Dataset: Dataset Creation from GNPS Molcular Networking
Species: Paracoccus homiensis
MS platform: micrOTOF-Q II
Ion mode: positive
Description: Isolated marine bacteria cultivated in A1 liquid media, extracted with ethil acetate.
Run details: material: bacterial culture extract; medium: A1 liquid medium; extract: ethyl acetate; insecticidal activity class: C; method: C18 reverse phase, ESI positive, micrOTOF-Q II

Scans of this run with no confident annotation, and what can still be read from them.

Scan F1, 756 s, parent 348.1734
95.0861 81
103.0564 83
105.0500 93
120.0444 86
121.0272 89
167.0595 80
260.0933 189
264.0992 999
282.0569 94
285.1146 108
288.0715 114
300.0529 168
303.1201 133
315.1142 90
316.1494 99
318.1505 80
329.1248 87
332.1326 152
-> Fragments with one fitting formula: 95.0861 C7H11+. Formula: undetermined. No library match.

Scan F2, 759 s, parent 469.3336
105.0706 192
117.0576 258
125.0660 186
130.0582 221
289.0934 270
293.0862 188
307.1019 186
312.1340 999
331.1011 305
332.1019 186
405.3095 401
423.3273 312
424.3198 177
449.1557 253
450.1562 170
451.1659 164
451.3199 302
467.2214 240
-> Tentative composition C30H45O4+. Much of the strong signal is not assigned to this ion.

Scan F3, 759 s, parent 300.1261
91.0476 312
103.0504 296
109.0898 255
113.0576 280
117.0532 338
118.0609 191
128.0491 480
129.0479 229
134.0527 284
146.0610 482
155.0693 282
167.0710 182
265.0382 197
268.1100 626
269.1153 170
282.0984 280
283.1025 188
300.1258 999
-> Fragments with one fitting formula: 128.0491 C9H6N+, 117.0532 C5H9O3+. Formula: undetermined. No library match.

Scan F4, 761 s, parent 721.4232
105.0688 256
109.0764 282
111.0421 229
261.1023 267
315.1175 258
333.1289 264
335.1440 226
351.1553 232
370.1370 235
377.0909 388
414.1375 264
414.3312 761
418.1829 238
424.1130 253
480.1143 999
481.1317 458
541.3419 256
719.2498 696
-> Fragments with one fitting formula: 109.0764 C6H9N2+, 105.0688 C8H9+. Formula: undetermined. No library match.

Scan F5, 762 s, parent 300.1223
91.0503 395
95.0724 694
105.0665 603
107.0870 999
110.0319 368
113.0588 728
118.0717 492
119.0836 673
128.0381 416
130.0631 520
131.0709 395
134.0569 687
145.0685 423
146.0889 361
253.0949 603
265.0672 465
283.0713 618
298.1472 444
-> Formula: undetermined. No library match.

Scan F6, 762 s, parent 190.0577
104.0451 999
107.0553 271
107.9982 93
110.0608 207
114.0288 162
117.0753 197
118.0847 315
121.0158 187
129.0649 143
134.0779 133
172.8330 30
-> Fragments with one fitting formula: 129.0649 C5H9N2O2+. Formula: undetermined. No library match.

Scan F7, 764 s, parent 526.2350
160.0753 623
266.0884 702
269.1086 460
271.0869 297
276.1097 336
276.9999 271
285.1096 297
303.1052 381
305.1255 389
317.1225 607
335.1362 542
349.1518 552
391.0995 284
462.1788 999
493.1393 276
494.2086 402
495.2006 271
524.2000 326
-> Formula: undetermined. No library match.

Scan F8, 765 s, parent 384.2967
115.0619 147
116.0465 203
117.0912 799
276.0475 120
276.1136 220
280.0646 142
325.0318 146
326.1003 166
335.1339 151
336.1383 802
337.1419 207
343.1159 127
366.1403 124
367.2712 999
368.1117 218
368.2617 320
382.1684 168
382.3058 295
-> Fragments with one fitting formula: 117.0912 C6H13O2+. Formula: undetermined. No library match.
